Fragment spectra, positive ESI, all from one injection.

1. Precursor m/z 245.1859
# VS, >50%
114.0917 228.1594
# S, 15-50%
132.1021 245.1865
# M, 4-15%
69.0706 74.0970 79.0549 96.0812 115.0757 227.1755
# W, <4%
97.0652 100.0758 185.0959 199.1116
Tentatively N-(6-aminohexanoyl)-6-aminohexanoic acid, NCCCCCC(=O)NCCCCCC(=O)O or a related isomer (C12H24N2O3, [M+H]+). Class: Fatty Acyls. (p = 0.52). RT = 3.4 min.
Peaks:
245.1865 C12H25N2O3+ (precursor)
228.1594 C12H22NO3+ (loss of NH3)
227.1755 C12H23N2O2+ (loss of H2O)
132.1021 C6H14NO2+
115.0757 C6H11O2+
114.0917 C6H12NO+
96.0812 C6H10N+
79.0549 C6H7+
74.0970 C4H12N+
69.0706 C5H9+
Structure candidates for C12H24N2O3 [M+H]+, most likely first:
N-(6-aminohexanoyl)-6-aminohexanoic acid, NCCCCCC(=O)NCCCCCC(=O)O 42%
not listed 58%

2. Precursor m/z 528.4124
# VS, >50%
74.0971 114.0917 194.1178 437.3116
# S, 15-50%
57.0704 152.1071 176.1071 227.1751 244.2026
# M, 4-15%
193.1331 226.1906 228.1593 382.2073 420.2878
Fragments with one fitting formula: 152.1071 C9H14NO+, 114.0917 C6H12NO+, 74.0971 C4H12N+, 57.0704 C4H9+. RT = 3.5 min

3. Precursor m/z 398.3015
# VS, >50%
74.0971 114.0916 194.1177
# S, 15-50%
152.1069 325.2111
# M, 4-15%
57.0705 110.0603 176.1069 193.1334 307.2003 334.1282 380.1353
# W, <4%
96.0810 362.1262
Tentative composition C21H40N3O4+. (p = 0.55). RT = 3.5 min.
Peaks:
194.1177 C11H16NO2+
193.1334 C11H17N2O+
176.1069 C11H14NO+
152.1069 C9H14NO+
114.0916 C6H12NO+
110.0603 C6H8NO+
74.0971 C4H12N+
57.0705 C4H9+

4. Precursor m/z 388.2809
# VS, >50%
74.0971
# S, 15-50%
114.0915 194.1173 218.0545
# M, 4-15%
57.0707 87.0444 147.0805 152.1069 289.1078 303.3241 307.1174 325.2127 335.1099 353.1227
Fragments with one fitting formula: 114.0915 C6H12NO+, 87.0444 C4H7O2+, 74.0971 C4H12N+. Tentative formulas, best first: C19H38N3O5+ (49% of fragment height). RT = 3.5 min

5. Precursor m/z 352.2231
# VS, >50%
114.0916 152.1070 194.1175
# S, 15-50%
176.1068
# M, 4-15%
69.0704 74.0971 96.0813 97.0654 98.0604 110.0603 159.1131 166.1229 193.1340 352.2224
Tentative composition C18H30N3O4+. (p = 0.77). RT = 3.6 min.
Peaks:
352.2224 C18H30N3O4+ (precursor)
194.1175 C11H16NO2+
193.1340 C11H17N2O+
176.1068 C11H14NO+
166.1229 C10H16NO+
159.1131 C7H15N2O2+
152.1070 C9H14NO+
114.0916 C6H12NO+
110.0603 C6H8NO+
98.0604 C5H8NO+
97.0654 C6H9O+
96.0813 C6H10N+
74.0971 C4H12N+
69.0704 C5H9+

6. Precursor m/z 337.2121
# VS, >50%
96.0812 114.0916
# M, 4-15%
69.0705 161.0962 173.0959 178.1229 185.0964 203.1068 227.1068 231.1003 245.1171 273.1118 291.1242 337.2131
Ion C18H29N2O4+, likely [M+H]+ of C18H28N2O4; structure open. (p = 0.81). RT = 3.7 min.
Peaks:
337.2131 C18H29N2O4+ (precursor)
245.1171 C15H17O3+ (loss of C3H12N2O)
227.1068 C15H15O2+
203.1068 C13H15O2+
185.0964 C13H13O+
178.1229 C11H16NO+
173.0959 C12H13O+
161.0962 C11H13O+
114.0916 C6H12NO+
96.0812 C6H10N+
69.0705 C5H9+

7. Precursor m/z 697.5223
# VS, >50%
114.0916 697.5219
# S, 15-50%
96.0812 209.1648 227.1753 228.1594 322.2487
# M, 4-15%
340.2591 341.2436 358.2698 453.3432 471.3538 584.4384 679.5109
Likely NCCCCCC(=O)NCCCCCC(=O)NCCCCCC(=O)NCCCCCC(=O)NCCCCCC(=O)NCCCCCC(=O)O (C36H68N6O7, [M+H]+). (p = 0.79). RT = 3.7 min.
Peaks:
697.5219 C36H69N6O7+ (precursor)
340.2591 C16H32N6O2+•
322.2487 C16H30N6O+•
228.1594 C12H22NO3+
227.1753 C12H23N2O2+
209.1648 C12H21N2O+
114.0916 C6H12NO+
96.0812 C6H10N+
Structure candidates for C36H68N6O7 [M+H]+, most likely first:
NCCCCCC(=O)NCCCCCC(=O)NCCCCCC(=O)NCCCCCC(=O)NCCCCCC(=O)NCCCCCC(=O)O 79%
not listed 21%

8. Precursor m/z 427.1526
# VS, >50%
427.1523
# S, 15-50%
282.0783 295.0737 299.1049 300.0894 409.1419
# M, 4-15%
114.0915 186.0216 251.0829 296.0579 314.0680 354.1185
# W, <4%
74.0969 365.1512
Probably not a sample metabolite as such: iron adduct ion, FeC18H31N2O6+. (p = 0.75). RT = 3.8 min

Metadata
Source given for the study: environmental samples
MS platform: Q Exactive
Setting: shipboard incubation experiment
Method: LC-MS/MS positive mode, Q Exactive
Material: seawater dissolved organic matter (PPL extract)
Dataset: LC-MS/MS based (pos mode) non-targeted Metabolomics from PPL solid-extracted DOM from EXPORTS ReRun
Keywords: dom, EXPORTS, Marine Metabolomics
